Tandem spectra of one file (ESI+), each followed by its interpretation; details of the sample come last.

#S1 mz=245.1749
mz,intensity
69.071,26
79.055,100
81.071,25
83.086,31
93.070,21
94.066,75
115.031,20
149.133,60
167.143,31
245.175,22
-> Best ion formula, uncertain: C13H25O4+. May be an in-source fragment. RT = 11.9 min

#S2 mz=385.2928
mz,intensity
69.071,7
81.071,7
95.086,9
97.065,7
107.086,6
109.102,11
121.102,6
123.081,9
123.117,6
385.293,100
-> Likely formula C20H42O5 ([M+Na]+, ion C20H42NaO5+). Another ion of the same compound would help confirm this. RT = 11.9 min

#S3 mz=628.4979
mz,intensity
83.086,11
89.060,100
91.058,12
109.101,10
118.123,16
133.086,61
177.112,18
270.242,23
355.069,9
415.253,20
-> Likely formula C32H66O10 ([M+NH4]+, ion C32H70NO10+). A better scan would help confirm this. RT = 11.9 min.
Candidates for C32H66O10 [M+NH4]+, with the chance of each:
- 30% CCCCCCCCCCCCCCOCCOCCOCCOCCOCCOCCOCCOCCOCCO
- 70% other

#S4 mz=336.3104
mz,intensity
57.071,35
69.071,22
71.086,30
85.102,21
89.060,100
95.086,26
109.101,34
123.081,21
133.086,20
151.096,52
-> Likely Triethylene Glycol Monododecyl Ether, CCCCCCCCCCCCOCCOCCOCCO or a close isomer (C18H38O4, [M+NH4]+). RT = 11.9 min.
Candidates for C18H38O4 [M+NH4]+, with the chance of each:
- 47% Triethylene Glycol Monododecyl Ether, CCCCCCCCCCCCOCCOCCOCCO
- 53% other

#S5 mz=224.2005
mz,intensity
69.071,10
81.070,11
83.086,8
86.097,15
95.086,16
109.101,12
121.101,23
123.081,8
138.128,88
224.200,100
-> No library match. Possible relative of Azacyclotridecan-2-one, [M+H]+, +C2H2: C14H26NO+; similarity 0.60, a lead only. Candidate ion formulas, none certain: C14H26NO+, score 0.42. Small ions: 109.101 C8H13+, 95.086 C7H11+, 86.097 C5H12N+. Possible markers: 86.097 (leucine or isoleucine immonium). RT = 12.0 min

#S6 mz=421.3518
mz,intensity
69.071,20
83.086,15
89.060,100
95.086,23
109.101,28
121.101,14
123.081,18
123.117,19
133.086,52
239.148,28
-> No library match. Candidate ion formulas, none certain: C23H49O6+, score 0.14. Small ions: 109.101 C8H13+, 95.086 C7H11+, 89.060 C4H9O2+. Possible markers: 89.060 (polyethylene glycol unit). RT = 12.0 min

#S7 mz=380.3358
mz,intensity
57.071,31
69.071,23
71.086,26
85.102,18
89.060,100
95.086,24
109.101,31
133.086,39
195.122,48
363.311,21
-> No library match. No confident formula. Precursor loses NH3 to 363.311. Small ions: 109.101 C8H13+, 89.060 C4H9O2+, 57.071 C4H9+. Possible markers: 89.060 (polyethylene glycol unit). RT = 12.0 min

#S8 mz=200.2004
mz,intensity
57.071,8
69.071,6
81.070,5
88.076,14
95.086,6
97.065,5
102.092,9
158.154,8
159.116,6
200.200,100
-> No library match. No confident formula. Precursor loses C3H6 to 158.154. Small ions: 88.076 C4H10NO+, 69.071 C5H9+, 57.071 C4H9+. RT = 12.0 min

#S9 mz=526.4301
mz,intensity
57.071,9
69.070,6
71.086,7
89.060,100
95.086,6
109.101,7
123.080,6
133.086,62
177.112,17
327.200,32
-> Fragments: 109.101 C8H13+, 95.086 C7H11+, 71.086 C5H11+, 57.071 C4H9+. Likely formula C27H56O8 ([M+NH4]+, ion C27H60NO8+). RT = 12.0 min

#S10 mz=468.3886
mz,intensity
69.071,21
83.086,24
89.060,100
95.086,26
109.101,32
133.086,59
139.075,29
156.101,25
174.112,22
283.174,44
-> Best ion formula, uncertain: C24H54NO7+. A better scan would help confirm this. RT = 12.0 min.
Candidates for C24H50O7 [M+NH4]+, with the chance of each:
- 33% Hexaethylene glycol monododecyl ether, CCCCCCCCCCCCOCCOCCOCCOCCOCCOCCO
- 67% other

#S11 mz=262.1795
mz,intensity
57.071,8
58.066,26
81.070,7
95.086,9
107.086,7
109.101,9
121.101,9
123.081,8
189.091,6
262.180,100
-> Composition C16H24NO2+; not identified further. A better scan would help confirm this. RT = 12.0 min

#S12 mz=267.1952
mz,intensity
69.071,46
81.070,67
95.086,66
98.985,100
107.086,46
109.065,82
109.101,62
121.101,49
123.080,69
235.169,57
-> Composition C16H27O3+; not identified further. RT = 12.0 min

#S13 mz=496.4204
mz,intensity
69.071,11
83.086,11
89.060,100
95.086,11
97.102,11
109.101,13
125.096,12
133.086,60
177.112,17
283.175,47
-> Likely formula C26H54O7 ([M+NH4]+, ion C26H58NO7+). A better scan would help confirm this. RT = 12.0 min.
Candidates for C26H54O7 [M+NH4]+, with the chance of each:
- 25% 3,6,9,12,15,18-Hexaoxadotriacontan-1-ol, CCCCCCCCCCCCCCOCCOCCOCCOCCOCCOCCO
- 5% CCCCCCCCCCCCC(C)OCCOCCOCCOCCOCCOCCO (in silico)
- 70% other

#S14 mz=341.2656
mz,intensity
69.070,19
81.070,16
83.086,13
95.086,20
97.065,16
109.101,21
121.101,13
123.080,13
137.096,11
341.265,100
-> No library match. No confident formula. Small ions: 109.101 C8H13+, 95.086 C7H11+, 69.070 C5H9+. RT = 12.0 min

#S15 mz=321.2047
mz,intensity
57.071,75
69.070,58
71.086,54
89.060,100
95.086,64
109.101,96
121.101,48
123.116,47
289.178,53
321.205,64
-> Best ion formula, uncertain: C17H30NaO4+. RT = 12.0 min

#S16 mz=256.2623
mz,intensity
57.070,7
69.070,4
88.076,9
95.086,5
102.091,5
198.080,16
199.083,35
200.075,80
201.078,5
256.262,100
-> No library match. No confident formula. Small ions: 88.076 C4H10NO+, 69.070 C5H9+, 57.070 C4H9+. RT = 12.0 min

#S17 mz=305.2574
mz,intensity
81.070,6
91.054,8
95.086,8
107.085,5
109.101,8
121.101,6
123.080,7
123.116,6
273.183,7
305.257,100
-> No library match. No confident formula. Small ions: 109.101 C8H13+, 95.086 C7H11+, 91.054 C7H7+. Possible markers: 91.054 (benzyl or tropylium). RT = 12.0 min

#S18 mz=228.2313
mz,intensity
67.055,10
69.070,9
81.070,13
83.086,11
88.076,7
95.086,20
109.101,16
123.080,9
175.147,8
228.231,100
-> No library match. No confident formula. Small ions: 88.076 C4H10NO+, 83.086 C6H11+, 69.070 C5H9+. RT = 12.0 min

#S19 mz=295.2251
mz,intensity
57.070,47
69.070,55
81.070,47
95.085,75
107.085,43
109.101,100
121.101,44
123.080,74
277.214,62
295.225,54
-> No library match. No confident formula. Precursor loses H2O to 277.214. Small ions: 109.101 C8H13+, 95.085 C7H11+, 69.070 C5H9+. RT = 12.1 min

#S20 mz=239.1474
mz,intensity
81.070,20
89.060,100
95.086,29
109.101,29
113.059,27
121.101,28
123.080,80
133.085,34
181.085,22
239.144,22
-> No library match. No confident formula. Small ions: 109.101 C8H13+, 95.086 C7H11+, 89.060 C4H9O2+. Possible markers: 89.060 (polyethylene glycol unit). RT = 12.1 min

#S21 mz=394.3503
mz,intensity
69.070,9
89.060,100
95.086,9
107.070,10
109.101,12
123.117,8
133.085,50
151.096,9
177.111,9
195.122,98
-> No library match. No confident formula. Small ions: 109.101 C8H13+, 107.070 C4H11O3+, 89.060 C4H9O2+. Possible markers: 89.060 (polyethylene glycol unit). RT = 12.1 min

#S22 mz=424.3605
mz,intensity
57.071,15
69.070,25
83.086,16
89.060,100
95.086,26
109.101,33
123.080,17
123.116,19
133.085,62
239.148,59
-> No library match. No confident formula. Small ions: 109.101 C8H13+, 95.086 C7H11+, 89.060 C4H9O2+. Possible markers: 89.060 (polyethylene glycol unit). RT = 12.1 min

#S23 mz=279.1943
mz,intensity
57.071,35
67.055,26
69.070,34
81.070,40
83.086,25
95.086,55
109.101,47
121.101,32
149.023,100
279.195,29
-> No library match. No confident formula. Small ions: 109.101 C8H13+, 95.086 C7H11+, 81.070 C6H9+. RT = 12.1 min

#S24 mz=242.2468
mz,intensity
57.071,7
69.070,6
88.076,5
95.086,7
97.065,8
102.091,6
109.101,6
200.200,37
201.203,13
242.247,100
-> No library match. No confident formula. Precursor loses C3H6 to 200.200. Small ions: 88.076 C4H10NO+, 69.070 C5H9+, 57.071 C4H9+. RT = 12.1 min

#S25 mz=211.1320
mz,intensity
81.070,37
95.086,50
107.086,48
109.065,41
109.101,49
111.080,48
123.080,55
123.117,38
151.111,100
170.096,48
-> Peaks explained: 109.101 C8H13+, 95.086 C7H11+. Likely formula C12H18O3 ([M+H]+, ion C12H19O3+). RT = 12.1 min

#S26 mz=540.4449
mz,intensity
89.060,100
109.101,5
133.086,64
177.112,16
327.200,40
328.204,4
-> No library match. No confident formula. Small ions: 109.101 C8H13+, 89.060 C4H9O2+. Possible markers: 89.060 (polyethylene glycol unit). RT = 12.1 min

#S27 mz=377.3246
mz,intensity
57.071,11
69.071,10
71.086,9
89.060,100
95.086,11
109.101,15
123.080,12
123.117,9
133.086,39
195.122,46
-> Peaks explained: 109.101 C8H13+, 95.086 C7H11+, 57.071 C4H9+. Tentatively 2-[2-[2-(2-tridecoxyethoxy)ethoxy]ethoxy]ethanol, CCCCCCCCCCCCCOCCOCCOCCOCCO or a related isomer (C21H44O5, [M+H]+). RT = 12.1 min.
Candidates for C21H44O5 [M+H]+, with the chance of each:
- 57% 2-[2-[2-(2-tridecoxyethoxy)ethoxy]ethoxy]ethanol, CCCCCCCCCCCCCOCCOCCOCCOCCO
- 43% other

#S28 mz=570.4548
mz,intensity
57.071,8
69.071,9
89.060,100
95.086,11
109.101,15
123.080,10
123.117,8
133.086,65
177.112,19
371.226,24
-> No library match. No confident formula. Small ions: 109.101 C8H13+, 95.086 C7H11+, 89.060 C4H9O2+. Possible markers: 89.060 (polyethylene glycol unit). RT = 12.1 min

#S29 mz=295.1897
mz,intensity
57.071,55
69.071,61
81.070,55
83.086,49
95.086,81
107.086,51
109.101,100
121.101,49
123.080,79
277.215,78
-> Best ion formula, uncertain: C17H27O4+. A better scan would help confirm this. RT = 12.1 min

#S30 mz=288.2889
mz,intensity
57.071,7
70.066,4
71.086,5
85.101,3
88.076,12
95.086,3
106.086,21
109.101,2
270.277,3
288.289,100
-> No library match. No confident formula. Small ions: 106.086 C4H12NO2+, 88.076 C4H10NO+, 57.071 C4H9+. RT = 12.1 min

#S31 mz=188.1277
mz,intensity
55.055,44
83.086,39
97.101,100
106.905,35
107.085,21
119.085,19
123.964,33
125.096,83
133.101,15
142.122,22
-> Likely formula C9H14O3 ([M+NH4]+, ion C9H18NO3+). RT = 12.1 min

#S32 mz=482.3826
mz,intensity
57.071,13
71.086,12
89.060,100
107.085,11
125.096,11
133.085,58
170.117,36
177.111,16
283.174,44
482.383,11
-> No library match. No confident formula. Small ions: 89.060 C4H9O2+, 71.086 C5H11+, 57.071 C4H9+. Possible markers: 89.060 (polyethylene glycol unit). RT = 12.1 min

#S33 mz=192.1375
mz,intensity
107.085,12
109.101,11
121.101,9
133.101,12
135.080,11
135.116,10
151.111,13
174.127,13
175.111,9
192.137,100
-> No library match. No confident formula. Precursor loses NH3 to 175.111, H2O to 174.127. Small ions: 109.101 C8H13+, 107.085 C8H11+. RT = 12.1 min

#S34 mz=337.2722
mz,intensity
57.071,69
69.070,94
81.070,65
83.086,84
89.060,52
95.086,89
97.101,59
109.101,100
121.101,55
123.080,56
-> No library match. No confident formula. Small ions: 109.101 C8H13+, 95.086 C7H11+, 69.070 C5H9+. RT = 12.1 min

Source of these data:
Source given for the study: environmental samples
This injection: method: laboratory 12; extract: PPL solid-phase extraction; material: algae extract 45% in marine DOM
Data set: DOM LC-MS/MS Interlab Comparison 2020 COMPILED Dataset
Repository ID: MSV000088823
